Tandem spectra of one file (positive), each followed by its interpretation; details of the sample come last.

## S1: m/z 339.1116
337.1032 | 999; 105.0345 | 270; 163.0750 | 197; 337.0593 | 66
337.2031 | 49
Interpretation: Likely Diethylene glycol dibenzoate, O=C(OCCOCCOC(=O)c1ccccc1)c1ccccc1 (C18H18O5, [M+Na]+). The selected precursor is its M+2 isotope peak. Estimated probability 0.71. It comes off at 0.2 min.

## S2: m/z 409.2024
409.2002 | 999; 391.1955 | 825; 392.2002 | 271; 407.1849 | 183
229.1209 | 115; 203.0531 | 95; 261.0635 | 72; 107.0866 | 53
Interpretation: Neutral losses: H2O to 391.1955. Candidate ion formulas, none certain: C23H26FN4O2+ (score 0.79, explains 100%). Top candidate: [M+H]+ of C23H25FN4O2. If C23H26FN4O2+: fragment formulas: 391.1955 C23H24FN4O+, 261.0635 C16H9N2O2+, 229.1209 C15H17O2+, 203.0531 C12H8FO2+. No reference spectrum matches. It comes off at 2.7 min.

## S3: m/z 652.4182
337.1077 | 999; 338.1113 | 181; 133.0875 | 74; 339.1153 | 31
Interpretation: Ion formula probably C28H62NO15+. It comes off at 3.5 min.

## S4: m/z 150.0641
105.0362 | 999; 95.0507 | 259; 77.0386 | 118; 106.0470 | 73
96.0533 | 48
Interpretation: C7H8N3O+; most likely C7H7N3O as [M+H]+. No structure assigned. Much of the strong signal is not assigned to this ion. It comes off at 2.7 min.

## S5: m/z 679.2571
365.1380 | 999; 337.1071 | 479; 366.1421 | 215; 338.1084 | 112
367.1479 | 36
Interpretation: Candidate ion formulas, none certain: C33H43O15+ (score 0.27, explains 93%); C31H44NaO15+ (score 0.11, explains 93%). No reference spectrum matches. It comes off at 2.9 min.

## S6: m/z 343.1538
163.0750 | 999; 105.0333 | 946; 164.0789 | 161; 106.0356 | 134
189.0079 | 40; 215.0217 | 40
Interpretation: [M+H]+ of C20H22O5; best candidate, uncertain: Di(propylene glycol) dibenzoate, CC(COCC(C)OC(=O)c1ccccc1)OC(=O)c1ccccc1. Estimated probability 0.61. It comes off at 0.5 min.
Possible structures for C20H22O5 [M+H]+ (probability): 0.61 Di(propylene glycol) dibenzoate, CC(COCC(C)OC(=O)c1ccccc1)OC(=O)c1ccccc1; 0.11 2-(2-benzoyloxypropoxy)propyl benzoate, CC(COC(=O)c1ccccc1)OCC(C)OC(=O)c1ccccc1; 0.10 3-(3-benzoyloxypropoxy)propyl benzoate, O=C(OCCCOCCCOC(=O)c1ccccc1)c1ccccc1; 0.09 2-(1-benzoyloxypropan-2-yloxy)propyl benzoate, CC(COC(=O)c1ccccc1)OC(C)COC(=O)c1ccccc1; 0.09 none of these
Peaks: 105.0333 = C7H5O+; 163.0750 = C10H11O2+ loss of C10H12O3

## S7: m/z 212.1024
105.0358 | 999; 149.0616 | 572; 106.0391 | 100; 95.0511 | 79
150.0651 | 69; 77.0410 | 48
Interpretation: Ion formula probably C11H15O4+. The selected precursor is its M+1 isotope peak. It comes off at 3.7 min.

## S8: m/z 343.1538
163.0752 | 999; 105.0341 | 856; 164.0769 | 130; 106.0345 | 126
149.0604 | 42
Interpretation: [M+H]+ of C20H22O5; best candidate, uncertain: Di(propylene glycol) dibenzoate, CC(COCC(C)OC(=O)c1ccccc1)OC(=O)c1ccccc1. Estimated probability 0.61. It comes off at 1.6 min.
Possible structures for C20H22O5 [M+H]+ (probability): 0.61 Di(propylene glycol) dibenzoate, CC(COCC(C)OC(=O)c1ccccc1)OC(=O)c1ccccc1; 0.11 2-(2-benzoyloxypropoxy)propyl benzoate, CC(COC(=O)c1ccccc1)OCC(C)OC(=O)c1ccccc1; 0.10 3-(3-benzoyloxypropoxy)propyl benzoate, O=C(OCCCOCCCOC(=O)c1ccccc1)c1ccccc1; 0.09 2-(1-benzoyloxypropan-2-yloxy)propyl benzoate, CC(COC(=O)c1ccccc1)OC(C)COC(=O)c1ccccc1; 0.09 none of these
Peaks: 105.0341 = C7H5O+; 149.0604 = C9H9O2+ loss of C11H14O3; 163.0752 = C10H11O2+ loss of C10H12O3

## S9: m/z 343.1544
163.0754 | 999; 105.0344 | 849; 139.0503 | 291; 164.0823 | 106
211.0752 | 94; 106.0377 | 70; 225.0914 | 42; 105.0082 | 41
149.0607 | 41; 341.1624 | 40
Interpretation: [M+H]+ of C20H22O5; best candidate, uncertain: Di(propylene glycol) dibenzoate, CC(COCC(C)OC(=O)c1ccccc1)OC(=O)c1ccccc1. Estimated probability 0.59. It comes off at 2.8 min.
Possible structures for C20H22O5 [M+H]+ (probability): 0.59 Di(propylene glycol) dibenzoate, CC(COCC(C)OC(=O)c1ccccc1)OC(=O)c1ccccc1; 0.11 2-(2-benzoyloxypropoxy)propyl benzoate, CC(COC(=O)c1ccccc1)OCC(C)OC(=O)c1ccccc1; 0.10 3-(3-benzoyloxypropoxy)propyl benzoate, O=C(OCCCOCCCOC(=O)c1ccccc1)c1ccccc1; 0.09 2-(1-benzoyloxypropan-2-yloxy)propyl benzoate, CC(COC(=O)c1ccccc1)OC(C)COC(=O)c1ccccc1; 0.11 none of these
Peaks: 105.0344 = C7H5O+; 149.0607 = C9H9O2+ loss of C11H14O3; 163.0754 = C10H11O2+ loss of C10H12O3; 211.0752 = C14H11O2+ loss of C6H12O3; 225.0914 = C15H13O2+ loss of C5H10O3

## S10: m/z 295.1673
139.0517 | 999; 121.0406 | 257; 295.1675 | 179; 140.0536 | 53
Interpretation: C15H23N2O4+; most likely C15H22N2O4 as [M+H]+. No structure assigned. Estimated probability 0.86. It comes off at 3.3 min.
Peaks: 121.0406 = C6H5N2O+ loss of C9H18O3; 139.0517 = C6H7N2O2+ loss of C9H16O2; 295.1675 = precursor

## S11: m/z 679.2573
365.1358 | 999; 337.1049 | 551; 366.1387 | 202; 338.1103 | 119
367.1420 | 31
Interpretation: Candidate ion formulas, none certain: C28H43N2O17+ (score 0.09, explains 100%). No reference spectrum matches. It comes off at 2.4 min.

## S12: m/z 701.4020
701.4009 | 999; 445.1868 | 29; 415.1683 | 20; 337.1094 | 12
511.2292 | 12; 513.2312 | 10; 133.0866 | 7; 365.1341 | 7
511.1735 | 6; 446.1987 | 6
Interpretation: Ion formula probably C30H62NaO16+. This ion alone may not settle the call. It comes off at 3.5 min.

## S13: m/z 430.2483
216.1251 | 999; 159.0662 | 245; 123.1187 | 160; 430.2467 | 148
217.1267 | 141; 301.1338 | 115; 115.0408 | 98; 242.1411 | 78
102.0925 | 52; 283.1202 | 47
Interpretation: Likely COC(=O)CCC(=O)OCCN1C(C)(C)CC(OC(=O)CCC(=O)OC)CC1(C)C (C21H35NO8, [M+H]+). Estimated probability 0.77. It comes off at 3.4 min.
Possible structures for C21H35NO8 [M+H]+ (probability): 0.77 COC(=O)CCC(=O)OCCN1C(C)(C)CC(OC(=O)CCC(=O)OC)CC1(C)C; 0.23 none of these
Peaks: 102.0925 = C5H12NO+; 115.0408 = C5H7O3+ (*C(=O)CCC(=O)OC); 123.1187 = C9H15+; 159.0662 = C7H11O4+ (*CCOC(=O)CCC(=O)OC); 216.1251 = C10H18NO4+; 242.1411 = C12H20NO4+ loss of C9H16O4; 283.1202 = C14H19O6+ loss of C7H17NO2; 430.2467 = precursor

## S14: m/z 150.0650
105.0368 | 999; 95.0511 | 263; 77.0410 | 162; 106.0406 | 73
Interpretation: Ion formula probably C7H8N3O+. A better scan would help confirm this. Much of the strong signal is not assigned to this ion. It comes off at 3.7 min.

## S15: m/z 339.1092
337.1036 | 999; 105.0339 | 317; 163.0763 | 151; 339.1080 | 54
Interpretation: [M+Na]+ of C18H18O5; best candidate, uncertain: Diethylene glycol dibenzoate, O=C(OCCOCCOC(=O)c1ccccc1)c1ccccc1. The selected precursor is its M+2 isotope peak. Estimated probability 0.58. It comes off at 1.4 min.

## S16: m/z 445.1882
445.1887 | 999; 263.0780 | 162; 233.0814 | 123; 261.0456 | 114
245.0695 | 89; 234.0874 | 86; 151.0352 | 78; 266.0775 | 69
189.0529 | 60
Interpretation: Ion formula probably C22H30NaO8+. This ion alone may not settle the call. Estimated probability 0.81. It comes off at 3.6 min.
Peaks: 151.0352 = C6H8NaO3+; 263.0780 = C10H15O8+ loss of C12H15Na; 445.1887 = precursor

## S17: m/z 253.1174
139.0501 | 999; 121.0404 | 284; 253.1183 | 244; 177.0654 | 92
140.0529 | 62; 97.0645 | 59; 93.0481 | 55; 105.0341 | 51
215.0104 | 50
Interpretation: Ion formula probably C12H17N2O4+. A better scan would help confirm this. Estimated probability 0.71. It comes off at 0.6 min.
Peaks: 97.0645 = C6H9O+ loss of C6H8N2O3; 105.0341 = C7H5O+ loss of C5H12N2O3; 121.0404 = C6H5N2O+ loss of C6H12O3; 139.0501 = C6H7N2O2+ loss of C6H10O2; 177.0654 = C9H9N2O2+ loss of C3H8O2; 253.1183 = precursor

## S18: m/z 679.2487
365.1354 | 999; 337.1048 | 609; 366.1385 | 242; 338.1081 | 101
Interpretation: Candidate ion formulas, none certain: C29H43O18+ (score 0.16, explains 96%). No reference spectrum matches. It comes off at 1.3 min.

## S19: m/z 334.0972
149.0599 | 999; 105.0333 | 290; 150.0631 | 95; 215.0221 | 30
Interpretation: No confident formula. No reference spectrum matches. It comes off at 2.2 min.

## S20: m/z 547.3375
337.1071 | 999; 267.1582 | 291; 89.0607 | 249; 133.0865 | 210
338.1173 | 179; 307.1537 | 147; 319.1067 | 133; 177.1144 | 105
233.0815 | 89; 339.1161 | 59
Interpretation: The ion is C24H51O13+. Much of the strong signal is not assigned to this ion. It comes off at 3.3 min.

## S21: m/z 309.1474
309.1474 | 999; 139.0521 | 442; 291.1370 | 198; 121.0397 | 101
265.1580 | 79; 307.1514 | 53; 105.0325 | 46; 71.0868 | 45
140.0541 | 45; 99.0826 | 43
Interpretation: C15H21N2O5+; most likely C15H20N2O5 as [M+H]+. No structure assigned. Estimated probability 0.85. It comes off at 3.4 min.
Peaks: 71.0868 = C5H11+; 105.0325 = C7H5O+; 121.0397 = C6H5N2O+ loss of C9H16O4; 139.0521 = C6H7N2O2+ loss of C9H14O3; 265.1580 = C14H21N2O3+ loss of CO2; 291.1370 = C15H19N2O4+ loss of H2O; 309.1474 = precursor

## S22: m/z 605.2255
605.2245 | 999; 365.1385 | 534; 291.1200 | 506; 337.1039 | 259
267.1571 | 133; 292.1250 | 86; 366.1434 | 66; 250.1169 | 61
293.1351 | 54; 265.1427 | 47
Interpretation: Likely Lyoniresinol 9'-glucoside, COc1cc(C2c3c(cc(OC)c(O)c3OC)CC(CO)C2COC2OC(CO)C(O)C(O)C2O)cc(OC)c1O or a close isomer (C28H38O13, [M+Na]+). Estimated probability 0.72. It comes off at 3.2 min.
Possible structures for C28H38O13 [M+Na]+ (probability): 0.72 Lyoniresinol 9'-glucoside, COc1cc(C2c3c(cc(OC)c(O)c3OC)CC(CO)C2COC2OC(CO)C(O)C(O)C2O)cc(OC)c1O; 0.03 Lyoniresinol 9-glucoside, COc1cc(C2c3c(cc(OC)c(O)c3OC)CC(COC3OC(CO)C(O)C(O)C3O)C2CO)cc(OC)c1O; 0.25 none of these
Peaks: 337.1039 = C18H18NaO5+; 605.2245 = precursor

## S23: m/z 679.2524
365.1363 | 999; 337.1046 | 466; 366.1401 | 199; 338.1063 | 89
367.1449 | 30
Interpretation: Candidate ion formulas, none certain: C40H39O10+ (score 0.14, explains 100%). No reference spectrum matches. It comes off at 1.8 min.

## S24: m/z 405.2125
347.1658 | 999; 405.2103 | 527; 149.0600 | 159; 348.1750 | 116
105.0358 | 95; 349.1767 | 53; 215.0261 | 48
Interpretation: C18H30N4NaO5+; most likely C18H30N4O5 as [M+Na]+. No structure assigned. This ion alone may not settle the call. Estimated probability 0.78. It comes off at 2.9 min.
Peaks: 149.0600 = C9H9O2+; 347.1658 = C15H24N4NaO4+ loss of C3H6O; 348.1750 = C17H27NNaO5+ loss of CH3N3; 405.2103 = precursor

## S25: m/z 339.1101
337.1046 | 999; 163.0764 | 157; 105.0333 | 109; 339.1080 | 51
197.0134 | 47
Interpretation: [M+Na]+ of C18H18O5; best candidate, uncertain: Diethylene glycol dibenzoate, O=C(OCCOCCOC(=O)c1ccccc1)c1ccccc1. The selected precursor is its M+2 isotope peak. Estimated probability 0.57. It comes off at 2.0 min.

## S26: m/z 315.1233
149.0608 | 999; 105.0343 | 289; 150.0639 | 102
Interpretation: [M+H]+ of C18H18O5; best candidate, uncertain: Diethylene glycol dibenzoate, O=C(OCCOCCOC(=O)c1ccccc1)c1ccccc1. Estimated probability 0.56. It comes off at 2.7 min.
Possible structures for C18H18O5 [M+H]+ (probability): 0.56 Diethylene glycol dibenzoate, O=C(OCCOCCOC(=O)c1ccccc1)c1ccccc1; 0.44 none of these
Peaks: 105.0343 = C7H5O+; 149.0608 = C9H9O2+ loss of C9H10O3

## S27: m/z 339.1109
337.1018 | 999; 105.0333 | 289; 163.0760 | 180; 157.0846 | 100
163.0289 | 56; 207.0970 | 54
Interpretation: Likely Diethylene glycol dibenzoate, O=C(OCCOCCOC(=O)c1ccccc1)c1ccccc1 (C18H18O5, [M+Na]+). The selected precursor is its M+2 isotope peak. Estimated probability 0.75. It comes off at 0.9 min.

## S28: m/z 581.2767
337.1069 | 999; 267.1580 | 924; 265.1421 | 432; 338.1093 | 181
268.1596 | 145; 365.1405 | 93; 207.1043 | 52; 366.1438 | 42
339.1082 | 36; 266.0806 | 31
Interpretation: C31H42NaO9+; most likely C31H42O9 as [M+Na]+. No structure assigned. A better scan would help confirm this. Estimated probability 0.71. It comes off at 3.1 min.
Peaks: 207.1043 = C12H15O3+

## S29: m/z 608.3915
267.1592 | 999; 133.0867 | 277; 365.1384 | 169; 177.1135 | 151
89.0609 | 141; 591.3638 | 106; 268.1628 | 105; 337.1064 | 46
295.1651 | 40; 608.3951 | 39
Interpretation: [M+NH4]+ of C26H54O14; best candidate, uncertain: HO-PEG13-OH, OCCOCCOCCOCCOCCOCCOCCOCCOCCOCCOCCOCCOCCO. Estimated probability 0.68. It comes off at 3.4 min.
Possible structures for C26H54O14 [M+NH4]+ (probability): 0.68 HO-PEG13-OH, OCCOCCOCCOCCOCCOCCOCCOCCOCCOCCOCCOCCOCCO; 0.32 none of these
Peaks: 89.0609 = C4H9O2+; 133.0867 = C6H13O3+; 177.1135 = C8H17O4+; 267.1592 = C15H23O4+; 591.3638 = C26H55O14+ loss of NH3

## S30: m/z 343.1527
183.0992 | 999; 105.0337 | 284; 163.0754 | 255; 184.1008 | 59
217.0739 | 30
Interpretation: Ion formula probably C20H23O5+. Much of the strong signal is not assigned to this ion. It comes off at 1.0 min.

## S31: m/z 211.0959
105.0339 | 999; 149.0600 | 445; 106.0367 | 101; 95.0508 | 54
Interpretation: Likely 2-(2-Hydroxyethoxy)ethyl benzoate, O=C(OCCOCCO)c1ccccc1 (C11H14O4, [M+H]+). Class: Benzene and substituted derivatives. Estimated probability 0.75. It comes off at 0.1 min.
Possible structures for C11H14O4 [M+H]+ (probability): 0.75 2-(2-Hydroxyethoxy)ethyl benzoate, O=C(OCCOCCO)c1ccccc1; 0.25 none of these
Peaks: 95.0508 = C6H7O+ loss of C5H8O3; 105.0339 = C7H5O+ benzoyl; 149.0600 = C9H9O2+ (*CCOC(=O)c1ccccc1)

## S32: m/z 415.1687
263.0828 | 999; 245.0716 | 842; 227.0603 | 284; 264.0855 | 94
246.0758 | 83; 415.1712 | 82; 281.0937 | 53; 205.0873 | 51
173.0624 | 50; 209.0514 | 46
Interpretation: Candidate ion formulas, none certain: C22H27N2O4S+ (score 0.49, explains 98%). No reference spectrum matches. It comes off at 3.5 min.

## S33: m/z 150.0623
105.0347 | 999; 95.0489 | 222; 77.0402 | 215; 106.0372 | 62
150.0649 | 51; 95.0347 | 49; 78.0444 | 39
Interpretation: The ion is C9H9O2+. The selected precursor is its M+1 isotope peak. Estimated probability 0.92. It comes off at 0.7 min.

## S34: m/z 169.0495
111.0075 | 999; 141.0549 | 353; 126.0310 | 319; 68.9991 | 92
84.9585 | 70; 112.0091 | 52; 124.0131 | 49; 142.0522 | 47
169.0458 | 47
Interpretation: [M+H]+ of C8H8O4; best candidate, uncertain: 2,6-Dimethoxyquinone, COC1=CC(=O)C=C(OC)C1=O. Estimated probability 0.60. It comes off at 1.8 min.
Possible structures for C8H8O4 [M+H]+ (probability): 0.60 2,6-Dimethoxyquinone, COC1=CC(=O)C=C(OC)C1=O; 0.14 2,5-Dimethoxy-1,4-benzoquinone, COC1=CC(=O)C(OC)=CC1=O; 0.05 4,5-dimethoxycyclohexa-3,5-diene-1,2-dione, COC1=CC(=O)C(=O)C=C1OC; 0.04 3,5-dimethoxycyclohexa-3,5-diene-1,2-dione, COC1=CC(=O)C(=O)C(OC)=C1; 0.17 none of these
Peaks: 68.9991 = C3HO2+ loss of C5H8O2; 111.0075 = C5H3O3+ loss of C3H6O; 141.0549 = C7H9O3+ loss of CO

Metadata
Source: Homo sapiens
Acquired on: maXis
Preparation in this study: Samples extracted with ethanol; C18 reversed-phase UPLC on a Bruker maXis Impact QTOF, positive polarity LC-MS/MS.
Clinical group: healthy late preterm infant
Method: C18 RP-UPLC maXis Impact positive mode
Material: skin swab
